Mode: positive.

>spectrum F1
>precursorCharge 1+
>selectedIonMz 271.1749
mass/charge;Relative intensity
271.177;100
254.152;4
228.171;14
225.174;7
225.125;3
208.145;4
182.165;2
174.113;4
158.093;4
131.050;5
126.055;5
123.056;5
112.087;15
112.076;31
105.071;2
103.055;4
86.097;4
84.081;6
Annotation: Small ions: 174.113 C8H16NO3+, 126.055 C6H8NO2+, 112.076 C6H10NO+, 86.097 C5H12N+, 84.081 C5H10N+. Possible markers: 84.081 (lysine or pipecolate immonium). Eluted at 1.5 min.

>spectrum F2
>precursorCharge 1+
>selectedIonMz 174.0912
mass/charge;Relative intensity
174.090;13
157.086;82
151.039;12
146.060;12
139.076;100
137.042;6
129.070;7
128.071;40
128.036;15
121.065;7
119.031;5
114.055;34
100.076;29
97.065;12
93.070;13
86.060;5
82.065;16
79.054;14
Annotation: The ion is C11H12NO+. Possibly formed in the source. Some main peaks are unassigned, so the spectrum may be mixed. Eluted at 0.6 min.

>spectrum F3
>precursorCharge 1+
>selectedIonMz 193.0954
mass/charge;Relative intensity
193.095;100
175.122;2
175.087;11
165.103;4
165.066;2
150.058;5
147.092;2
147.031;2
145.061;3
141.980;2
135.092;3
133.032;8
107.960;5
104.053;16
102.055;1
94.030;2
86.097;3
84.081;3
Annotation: The ion is C8H14N2NaO2+. Another ion of the same compound would help confirm this. Eluted at 0.7 min.

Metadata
Organism: Bacillus subtilis
MS platform: Q Exactive
Data set: Bacillus-Fungus interaction IV
